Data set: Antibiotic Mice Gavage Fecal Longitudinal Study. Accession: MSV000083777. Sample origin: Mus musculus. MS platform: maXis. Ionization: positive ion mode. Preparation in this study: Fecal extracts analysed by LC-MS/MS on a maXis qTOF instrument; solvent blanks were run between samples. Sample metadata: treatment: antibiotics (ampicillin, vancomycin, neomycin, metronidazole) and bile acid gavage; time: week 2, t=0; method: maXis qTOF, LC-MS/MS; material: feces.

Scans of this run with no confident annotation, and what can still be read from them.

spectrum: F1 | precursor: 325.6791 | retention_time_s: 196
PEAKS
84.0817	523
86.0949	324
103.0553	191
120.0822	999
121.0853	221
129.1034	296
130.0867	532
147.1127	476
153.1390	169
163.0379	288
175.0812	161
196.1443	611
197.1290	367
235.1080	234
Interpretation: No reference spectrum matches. No confident formula.

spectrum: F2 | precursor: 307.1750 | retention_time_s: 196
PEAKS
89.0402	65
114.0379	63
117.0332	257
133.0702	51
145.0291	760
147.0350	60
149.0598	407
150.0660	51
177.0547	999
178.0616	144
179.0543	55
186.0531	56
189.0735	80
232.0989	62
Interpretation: [M+H]+ of C15H22N4O3, probably Feruloyl agmatine, COc1cc(C=CC(=O)NCCCCNC(=N)N)ccc1O. Class: Cinnamic acids and derivatives.
Structure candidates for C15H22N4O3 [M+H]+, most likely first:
- Feruloyl agmatine, COc1cc(C=CC(=O)NCCCCNC(=N)N)ccc1O: 0.79
- something else: 0.21
Peak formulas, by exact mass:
- m/z 117.0332 C8H5O+ (C7H18N4O2 lost)
- m/z 145.0291 C9H5O2+ (C6H18N4O lost)
- m/z 149.0598 C9H9O2+ from *C=Cc1ccc(O)c(OC)c1
- m/z 177.0547 C10H9O3+ feruloyl acylium
- m/z 178.0616 C8H8N3O2+ (C7H15NO lost)

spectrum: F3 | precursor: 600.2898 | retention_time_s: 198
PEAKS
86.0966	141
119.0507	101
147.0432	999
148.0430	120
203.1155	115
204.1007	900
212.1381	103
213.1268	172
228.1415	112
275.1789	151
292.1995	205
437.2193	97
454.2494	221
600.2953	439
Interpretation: Tentative composition C31H42N3O9+.
Peak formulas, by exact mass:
- m/z 86.0966 C5H12N+
- m/z 147.0432 C9H7O2+
- m/z 204.1007 C12H14NO2+
- m/z 212.1381 C10H18N3O2+
- m/z 213.1268 C15H17O+
- m/z 275.1789 C21H23+
- m/z 454.2494 C29H32N3O2+ (C2H10O7 lost)
- m/z 600.2953 C31H42N3O9+ precursor

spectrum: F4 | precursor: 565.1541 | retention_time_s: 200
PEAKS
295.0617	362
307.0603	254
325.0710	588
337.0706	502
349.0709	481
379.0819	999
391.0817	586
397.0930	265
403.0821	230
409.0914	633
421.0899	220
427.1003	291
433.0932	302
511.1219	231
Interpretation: Composition C26H29O14+; not identified further. Class: Flavonoids.
Peak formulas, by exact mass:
- m/z 307.0603 C18H11O5+
- m/z 325.0710 C18H13O6+
- m/z 337.0706 C19H13O6+
- m/z 397.0930 C21H17O8+ (C5H12O6 lost)
- m/z 403.0821 C23H15O7+ (C3H14O7 lost)
- m/z 421.0899 C23H17O8+ (C3H12O6 lost)
- m/z 427.1003 C22H19O9+ (C4H10O5 lost)
- m/z 433.0932 C24H17O8+ (C2H12O6 lost)
- m/z 511.1219 C26H23O11+ (3 H2O lost)

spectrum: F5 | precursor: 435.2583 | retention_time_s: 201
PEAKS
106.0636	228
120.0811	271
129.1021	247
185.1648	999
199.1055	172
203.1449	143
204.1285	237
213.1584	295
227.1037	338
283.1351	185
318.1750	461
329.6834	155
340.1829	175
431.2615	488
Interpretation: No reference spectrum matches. No confident formula. Fragments with one fitting formula: 120.0811 C8H10N+.

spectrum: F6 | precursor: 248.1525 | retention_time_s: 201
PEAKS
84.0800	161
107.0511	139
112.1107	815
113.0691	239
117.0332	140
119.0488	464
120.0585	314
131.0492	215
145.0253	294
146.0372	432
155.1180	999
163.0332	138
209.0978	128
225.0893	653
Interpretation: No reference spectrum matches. No confident formula. Fragments with one fitting formula: 155.1180 C8H15N2O+, 84.0800 C5H10N+.

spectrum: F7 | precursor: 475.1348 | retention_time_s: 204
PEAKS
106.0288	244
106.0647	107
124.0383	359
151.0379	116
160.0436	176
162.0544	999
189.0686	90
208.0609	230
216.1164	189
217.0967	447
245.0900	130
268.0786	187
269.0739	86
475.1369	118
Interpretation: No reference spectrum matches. No confident formula. Fragments with one fitting formula: 106.0647 C7H8N+.

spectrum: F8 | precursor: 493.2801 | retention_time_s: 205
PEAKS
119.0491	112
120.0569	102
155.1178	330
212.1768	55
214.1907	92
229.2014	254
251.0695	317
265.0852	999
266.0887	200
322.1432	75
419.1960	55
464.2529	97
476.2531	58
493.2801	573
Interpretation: [M+H]+ of C28H36N4O4; a weak lead is O=C1C2c3cc(ccc3OC2c2ccc(O)cc2)C2CC(O)=NCCCN1CCCCNCCCN2 or something close to it. Class: 2-arylbenzofuran flavonoids.
Structure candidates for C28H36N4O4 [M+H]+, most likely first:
- O=C1C2c3cc(ccc3OC2c2ccc(O)cc2)C2CC(O)=NCCCN1CCCCNCCCN2: 0.35
- O=C1CC2NCCCNCCCCN(CCCN1)C(=O)C=Cc1ccc(O)c(c1)Oc1ccc2cc1: 0.12
- O=C1CC2NCCCNCCCCN(CCCN1)C(=O)C1c3c(cccc32)OC1c1ccc(O)cc1: 0.11
- O=C1CC2NCCCCNCCCN(CCCN1)C(=O)C1c3cc2ccc3OC1c1ccc(O)cc1: 0.06
- something else: 0.36
Peak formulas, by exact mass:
- m/z 119.0491 C8H7O+
- m/z 120.0569 C8H8O+•
- m/z 155.1178 C8H15N2O+
- m/z 214.1907 C11H24N3O+
- m/z 229.2014 C11H25N4O+
- m/z 251.0695 C16H11O3+
- m/z 265.0852 C17H13O3+
- m/z 322.1432 C20H20NO3+ (C8H17N3O lost)
- m/z 419.1960 C25H27N2O4+ (C3H10N2 lost)
- m/z 464.2529 C27H34N3O4+ (CH3N lost)
- m/z 476.2531 C28H34N3O4+ (NH3 lost)
- m/z 493.2801 C28H37N4O4+ precursor

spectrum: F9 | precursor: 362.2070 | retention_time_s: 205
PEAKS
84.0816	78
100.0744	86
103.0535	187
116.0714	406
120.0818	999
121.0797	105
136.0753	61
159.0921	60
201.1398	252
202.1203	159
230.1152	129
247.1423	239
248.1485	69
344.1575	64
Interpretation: Tentative composition C19H28N3O4+. A better scan would help confirm this.

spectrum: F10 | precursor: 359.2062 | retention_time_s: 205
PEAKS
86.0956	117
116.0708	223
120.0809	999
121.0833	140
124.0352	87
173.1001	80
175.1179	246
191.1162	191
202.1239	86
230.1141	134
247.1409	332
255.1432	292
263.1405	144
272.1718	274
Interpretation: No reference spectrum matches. No confident formula. Fragments with one fitting formula: 120.0809 C8H10N+, 116.0708 C5H10NO2+, 86.0956 C5H12N+.

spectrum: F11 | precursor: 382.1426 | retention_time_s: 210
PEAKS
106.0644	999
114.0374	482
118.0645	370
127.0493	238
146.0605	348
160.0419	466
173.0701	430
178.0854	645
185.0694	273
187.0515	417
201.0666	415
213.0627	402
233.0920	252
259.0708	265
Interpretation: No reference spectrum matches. No confident formula. Fragments with one fitting formula: 127.0493 C5H7N2O2+, 118.0645 C8H8N+, 106.0644 C7H8N+.

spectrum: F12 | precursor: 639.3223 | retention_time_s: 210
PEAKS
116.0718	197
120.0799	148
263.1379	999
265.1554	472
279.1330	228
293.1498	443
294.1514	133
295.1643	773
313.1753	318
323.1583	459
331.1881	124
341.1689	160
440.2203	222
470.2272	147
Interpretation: Tentative composition C30H47N4O11+.
Structure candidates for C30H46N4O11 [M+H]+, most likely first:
- CC(C)CC(NC(=O)C(NCC(=O)C(O)C(O)C(O)CO)C(C)O)C(=O)NC(Cc1ccccc1)C(=O)N1CCCC1C(=O)O (in silico): 0.14
- something else: 0.86
Peak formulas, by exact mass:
- m/z 120.0799 C8H10N+
- m/z 263.1379 C14H19N2O3+
- m/z 265.1554 C14H21N2O3+
- m/z 279.1330 C14H19N2O4+
- m/z 293.1498 C15H21N2O4+
- m/z 295.1643 C15H23N2O4+
- m/z 313.1753 C15H25N2O5+
- m/z 323.1583 C16H23N2O5+
- m/z 341.1689 C16H25N2O6+
- m/z 440.2203 C26H32O6+•

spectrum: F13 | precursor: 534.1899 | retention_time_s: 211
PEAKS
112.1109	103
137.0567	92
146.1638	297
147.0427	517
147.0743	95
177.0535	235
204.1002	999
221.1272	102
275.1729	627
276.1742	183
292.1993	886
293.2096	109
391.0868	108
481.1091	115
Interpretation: Ion C25H32N3O8S+, likely [M+H]+ of C25H31N3O8S; structure open.
Structure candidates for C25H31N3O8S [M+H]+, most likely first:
- O=C(C=Cc1ccc(O)cc1)NCCCCNCCCNC(=O)C=Cc1ccc(O)c(OS(=O)(=O)O)c1 (in silico): 0.12
- O=C(C=Cc1ccc(O)cc1)NCCCCNCCCNC(=O)C=Cc1ccc(OS(=O)(=O)O)c(O)c1 (in silico): 0.05
- something else: 0.83
Peak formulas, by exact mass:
- m/z 147.0427 C7H5N3O+•
- m/z 221.1272 C12H17N2O2+
- m/z 391.0868 C22H17NO4S+•

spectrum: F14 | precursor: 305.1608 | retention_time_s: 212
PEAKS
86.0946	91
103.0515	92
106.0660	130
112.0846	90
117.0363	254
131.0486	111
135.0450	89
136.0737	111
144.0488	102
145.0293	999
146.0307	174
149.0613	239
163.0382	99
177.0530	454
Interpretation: Tentative composition C15H21N4O3+.
Structure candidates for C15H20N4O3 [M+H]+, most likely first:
- COc1ccc(C=CC(=O)NC2CCCN2C(=N)N)cc1O: 0.32
- something else: 0.68
Peak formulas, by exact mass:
- m/z 106.0660 C7H8N+ (C8H13N3O3 lost)
- m/z 131.0486 C9H7O+ (C6H14N4O2 lost)
- m/z 136.0737 C6H8N4+•
- m/z 145.0293 C9H5O2+ (C6H16N4O lost)
- m/z 163.0382 C9H7O3+ (C6H14N4 lost)
- m/z 177.0530 C8H7N3O2+•

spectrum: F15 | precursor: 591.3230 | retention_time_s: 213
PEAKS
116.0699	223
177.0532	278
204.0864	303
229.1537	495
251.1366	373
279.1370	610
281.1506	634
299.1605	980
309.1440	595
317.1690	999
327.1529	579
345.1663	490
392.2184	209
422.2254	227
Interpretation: Ion C26H47N4O11+, likely [M+H]+ of C26H46N4O11; structure open.
Peak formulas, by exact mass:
- m/z 116.0699 C5H10NO2+
- m/z 177.0532 C8H7N3O2+•
- m/z 204.0864 C8H14NO5+
- m/z 229.1537 C11H21N2O3+
- m/z 279.1370 C19H19O2+
- m/z 281.1506 C14H21N2O4+
- m/z 299.1605 C14H23N2O5+
- m/z 309.1440 C15H21N2O5+
- m/z 317.1690 C14H25N2O6+
- m/z 345.1663 C15H25N2O7+
- m/z 392.2184 C22H32O6+•
